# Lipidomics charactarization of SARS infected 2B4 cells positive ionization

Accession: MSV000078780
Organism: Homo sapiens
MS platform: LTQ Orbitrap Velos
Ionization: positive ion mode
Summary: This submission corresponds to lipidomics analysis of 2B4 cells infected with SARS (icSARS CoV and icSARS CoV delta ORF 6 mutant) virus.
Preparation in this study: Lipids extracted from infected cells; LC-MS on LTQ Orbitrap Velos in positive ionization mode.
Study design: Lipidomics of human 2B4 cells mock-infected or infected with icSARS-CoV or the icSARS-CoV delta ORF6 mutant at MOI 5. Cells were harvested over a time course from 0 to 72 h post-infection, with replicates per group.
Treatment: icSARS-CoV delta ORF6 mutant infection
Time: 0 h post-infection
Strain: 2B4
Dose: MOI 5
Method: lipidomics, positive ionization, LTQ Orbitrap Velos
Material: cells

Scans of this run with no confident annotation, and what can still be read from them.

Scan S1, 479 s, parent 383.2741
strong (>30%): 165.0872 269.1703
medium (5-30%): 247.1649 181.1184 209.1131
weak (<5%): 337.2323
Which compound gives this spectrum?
Ranked ion formulas (unconfirmed): C20H40NaO5+ (score 0.18, explains 82%).

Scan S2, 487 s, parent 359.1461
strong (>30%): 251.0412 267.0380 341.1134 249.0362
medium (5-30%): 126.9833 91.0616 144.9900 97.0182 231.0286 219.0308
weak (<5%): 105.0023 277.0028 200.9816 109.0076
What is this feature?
Best ion formula, uncertain: C20H23O6+. This scan alone may not settle the call. Much of the strong signal is not assigned to this ion.

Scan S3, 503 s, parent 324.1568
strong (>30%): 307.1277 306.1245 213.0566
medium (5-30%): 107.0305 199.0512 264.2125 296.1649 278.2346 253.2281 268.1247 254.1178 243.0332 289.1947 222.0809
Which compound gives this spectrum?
Best ion formula, uncertain: C20H22NO3+. This scan alone may not settle the call.

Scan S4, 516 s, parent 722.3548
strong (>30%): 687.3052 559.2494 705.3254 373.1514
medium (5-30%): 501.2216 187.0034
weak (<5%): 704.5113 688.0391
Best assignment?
Best ion formula, uncertain: C33H56NO16+. This scan alone may not settle the call.

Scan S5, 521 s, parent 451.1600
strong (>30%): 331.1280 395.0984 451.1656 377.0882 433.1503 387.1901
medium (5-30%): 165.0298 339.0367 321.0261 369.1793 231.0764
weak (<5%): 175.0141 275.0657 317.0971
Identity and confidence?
Neutral losses: H2O to 433.1503, C4H8 to 395.0984.

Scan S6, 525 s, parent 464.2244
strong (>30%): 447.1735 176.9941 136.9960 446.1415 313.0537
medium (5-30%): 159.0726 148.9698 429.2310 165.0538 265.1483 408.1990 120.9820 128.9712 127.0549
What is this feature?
Best ion formula, uncertain: C24H34NO8+. This scan alone may not settle the call. Much of the strong signal is not assigned to this ion.

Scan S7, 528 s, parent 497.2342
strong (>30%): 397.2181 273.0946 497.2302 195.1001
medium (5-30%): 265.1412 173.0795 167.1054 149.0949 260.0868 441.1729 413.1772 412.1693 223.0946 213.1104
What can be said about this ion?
Ranked ion formulas (unconfirmed): C25H37O10+ (score 0.88, explains 93%). Under C25H37O10+: assigned ions: 441.1729 C21H29O10+, 413.1772 C20H29O9+, 397.2181 C21H33O7+, 273.0946 C12H17O7+, 265.1412 C15H21O4+, 223.0946 C12H15O4+, 213.1104 C11H17O4+, 195.1001 C11H15O3+, 173.0795 C8H13O4+, 167.1054 C10H15O2+, 149.0949 C10H13O+. Neutral losses: C4H8 to 441.1729.

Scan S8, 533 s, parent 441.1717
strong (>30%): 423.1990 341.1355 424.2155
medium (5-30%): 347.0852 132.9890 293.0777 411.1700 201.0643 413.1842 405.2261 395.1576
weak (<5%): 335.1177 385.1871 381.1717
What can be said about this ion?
Best ion formula, uncertain: C21H29O10+. This scan alone may not settle the call. Much of the strong signal is not assigned to this ion.

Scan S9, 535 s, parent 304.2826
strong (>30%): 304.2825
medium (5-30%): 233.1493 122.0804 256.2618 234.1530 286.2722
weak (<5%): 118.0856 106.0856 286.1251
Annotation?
Best ion formula, uncertain: C17H38NO3+. This spectrum alone may not be enough to confirm it.

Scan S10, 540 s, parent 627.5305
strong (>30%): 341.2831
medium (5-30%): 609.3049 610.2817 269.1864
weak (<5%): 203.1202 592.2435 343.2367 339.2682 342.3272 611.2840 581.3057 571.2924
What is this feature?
Best ion formula, uncertain: C41H71O4+.

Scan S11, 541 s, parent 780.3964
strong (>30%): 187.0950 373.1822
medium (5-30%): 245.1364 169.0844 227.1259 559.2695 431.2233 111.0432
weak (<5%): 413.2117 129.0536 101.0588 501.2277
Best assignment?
Likely formula C36H58O17 ([M+NH4]+, ion C36H62NO17+).
Peak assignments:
  559.2695 C27H43O12+
  431.2233 C21H35O9+
  373.1822 C18H29O8+
  245.1364 C12H21O5+
  227.1259 C12H19O4+
  187.0950 C9H15O4+
  169.0844 C9H13O3+
  111.0432 C6H7O2+

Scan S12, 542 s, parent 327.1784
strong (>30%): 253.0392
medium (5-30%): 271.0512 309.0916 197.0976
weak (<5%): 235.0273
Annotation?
Best ion formula, uncertain: C17H27O6+. This scan alone may not settle the call. Much of the strong signal is not assigned to this ion.

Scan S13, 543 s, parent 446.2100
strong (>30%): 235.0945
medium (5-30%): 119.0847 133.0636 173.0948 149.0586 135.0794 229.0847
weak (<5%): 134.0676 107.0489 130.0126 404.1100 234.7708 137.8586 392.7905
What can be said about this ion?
Ranked ion formulas (unconfirmed): C19H32N3O9+ (score 0.38, explains 67%). By mass alone: 135.0794 C9H11O+, 119.0847 C9H11+.

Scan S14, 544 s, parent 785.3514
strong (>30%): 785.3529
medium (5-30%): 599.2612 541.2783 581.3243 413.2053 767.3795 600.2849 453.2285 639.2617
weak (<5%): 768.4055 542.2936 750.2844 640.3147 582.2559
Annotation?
Likely formula C36H58O17 ([M+Na]+, ion C36H58NaO17+). Likely class: Carboxylic acids and derivatives. This scan alone may not settle the call.
Peak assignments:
  785.3529 C36H58NaO17+ (precursor)
  599.2612 C27H44NaO13+
  581.3243 C29H50NaO10+
  541.2783 C22H46NaO13+

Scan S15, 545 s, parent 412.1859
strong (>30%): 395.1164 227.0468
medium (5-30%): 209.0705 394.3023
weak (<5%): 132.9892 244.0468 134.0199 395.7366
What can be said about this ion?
The ion is C21H31ClNO5+. This scan alone may not settle the call. Much of the strong signal is not assigned to this ion.

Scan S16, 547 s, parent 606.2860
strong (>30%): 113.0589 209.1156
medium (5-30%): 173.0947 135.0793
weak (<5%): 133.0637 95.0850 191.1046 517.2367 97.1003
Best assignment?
Likely formula C31H40O11 ([M+NH4]+, ion C31H44NO11+). Likely class: Benzene and substituted derivatives.
Peak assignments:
  209.1156 C12H17O3+
  173.0947 C12H13O+
  135.0793 C9H11O+
  133.0637 C9H9O+
  113.0589 C6H9O2+

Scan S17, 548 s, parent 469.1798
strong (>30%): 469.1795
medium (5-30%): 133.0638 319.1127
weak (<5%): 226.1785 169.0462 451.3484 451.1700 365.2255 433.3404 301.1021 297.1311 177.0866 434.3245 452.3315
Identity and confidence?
Best ion formula, uncertain: C24H30NaO8+. This scan alone may not settle the call.
Peak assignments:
  469.1795 C24H30NaO8+ (precursor)
  451.1700 C24H28NaO7+ loss of H2O
  319.1127 C15H20NaO6+
  169.0462 C6H10NaO4+
  133.0638 C9H9O+

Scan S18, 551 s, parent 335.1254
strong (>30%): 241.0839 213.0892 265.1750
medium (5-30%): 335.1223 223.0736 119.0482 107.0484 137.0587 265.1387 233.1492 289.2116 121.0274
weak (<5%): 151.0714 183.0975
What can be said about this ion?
Best ion formula, uncertain: C21H19O4+.
Peak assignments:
  335.1223 C21H19O4+ (precursor)
  241.0839 C15H13O3+ loss of C6H6O
  223.0736 C15H11O2+
  213.0892 C14H13O2+
  137.0587 C8H9O2+
  121.0274 C7H5O2+
  119.0482 C8H7O+
  107.0484 C7H7O+

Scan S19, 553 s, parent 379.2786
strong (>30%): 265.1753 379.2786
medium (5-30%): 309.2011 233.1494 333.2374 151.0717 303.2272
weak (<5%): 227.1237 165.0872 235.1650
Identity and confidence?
Ranked ion formulas (unconfirmed): C21H40NaO4+ (score 0.22, explains 100%).

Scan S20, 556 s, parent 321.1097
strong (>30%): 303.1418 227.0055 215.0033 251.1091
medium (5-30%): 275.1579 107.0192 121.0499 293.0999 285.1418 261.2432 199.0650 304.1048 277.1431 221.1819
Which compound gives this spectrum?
The ion is C20H17O4+. This scan alone may not settle the call. Much of the strong signal is not assigned to this ion.

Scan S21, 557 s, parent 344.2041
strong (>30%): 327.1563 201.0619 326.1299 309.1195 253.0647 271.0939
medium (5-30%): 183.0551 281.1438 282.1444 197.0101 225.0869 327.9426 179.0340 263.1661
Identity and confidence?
Best ion formula, uncertain: C17H30NO6+. This scan alone may not settle the call. Much of the strong signal is not assigned to this ion.

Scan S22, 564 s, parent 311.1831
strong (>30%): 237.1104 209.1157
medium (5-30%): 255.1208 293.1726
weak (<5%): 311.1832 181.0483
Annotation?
Likely formula C17H26O5 ([M+H]+, ion C17H27O5+).
Peak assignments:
  311.1832 C17H27O5+ (precursor)
  293.1726 C17H25O4+ loss of H2O
  255.1208 C13H19O5+ loss of C4H8
  237.1104 C13H17O4+ loss of C4H10O
  209.1157 C12H17O3+

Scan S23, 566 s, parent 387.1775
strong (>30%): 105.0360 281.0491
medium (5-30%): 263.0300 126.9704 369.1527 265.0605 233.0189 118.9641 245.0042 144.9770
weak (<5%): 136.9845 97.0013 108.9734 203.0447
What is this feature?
Best ion formula, uncertain: C22H27O6+. This scan alone may not settle the call. Much of the strong signal is not assigned to this ion.

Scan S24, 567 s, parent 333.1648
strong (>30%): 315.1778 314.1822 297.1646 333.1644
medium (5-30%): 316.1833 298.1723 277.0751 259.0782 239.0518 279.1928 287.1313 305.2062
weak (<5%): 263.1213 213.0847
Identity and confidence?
Best ion formula, uncertain: C17H26NaO5+. This scan alone may not settle the call. Much of the strong signal is not assigned to this ion.

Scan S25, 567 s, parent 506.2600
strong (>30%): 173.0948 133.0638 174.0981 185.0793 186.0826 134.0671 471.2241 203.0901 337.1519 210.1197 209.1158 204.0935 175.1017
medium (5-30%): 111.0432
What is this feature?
Neutral losses: H2O + NH3 to 471.2241. By mass alone: 111.0432 C6H7O2+.

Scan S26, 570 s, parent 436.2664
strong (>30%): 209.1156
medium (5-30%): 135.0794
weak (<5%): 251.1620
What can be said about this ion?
[M+NH4]+ of C24H34O6, probably CC(C)OCC(O)COc1ccc(C(C)(C)c2ccc(OCC(O)CO)cc2)cc1.
Candidates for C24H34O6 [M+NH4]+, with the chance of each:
  CC(C)OCC(O)COc1ccc(C(C)(C)c2ccc(OCC(O)CO)cc2)cc1: 78%
  not listed: 22%
Peak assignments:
  209.1156 C12H17O3+
  135.0794 C9H11O+

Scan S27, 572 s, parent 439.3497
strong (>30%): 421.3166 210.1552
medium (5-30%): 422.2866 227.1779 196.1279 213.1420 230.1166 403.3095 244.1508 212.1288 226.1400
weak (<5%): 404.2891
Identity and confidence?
The ion is C25H47N2O4+. This scan alone may not settle the call.
Peak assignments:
  421.3166 C25H43NO4+•
  230.1166 C14H16NO2+
  227.1779 C17H23+

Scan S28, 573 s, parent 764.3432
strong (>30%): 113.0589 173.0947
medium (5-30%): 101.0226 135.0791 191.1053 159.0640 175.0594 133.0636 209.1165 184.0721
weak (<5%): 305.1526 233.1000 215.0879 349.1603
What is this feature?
Likely formula C38H50O15 ([M+NH4]+, ion C38H54NO15+).
Peak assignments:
  305.1526 C21H21O2+
  233.1000 C10H17O6+
  209.1165 C12H17O3+
  191.1053 C12H15O2+
  175.0594 C7H11O5+
  173.0947 C12H13O+
  159.0640 C7H11O4+
  135.0791 C9H11O+
  133.0636 C9H9O+
  113.0589 C6H9O2+
  101.0226 C4H5O3+

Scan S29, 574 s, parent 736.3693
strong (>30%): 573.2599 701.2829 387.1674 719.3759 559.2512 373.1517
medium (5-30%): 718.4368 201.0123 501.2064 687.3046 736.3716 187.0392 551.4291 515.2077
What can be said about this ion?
The ion is C34H58NO16+. This scan alone may not settle the call.
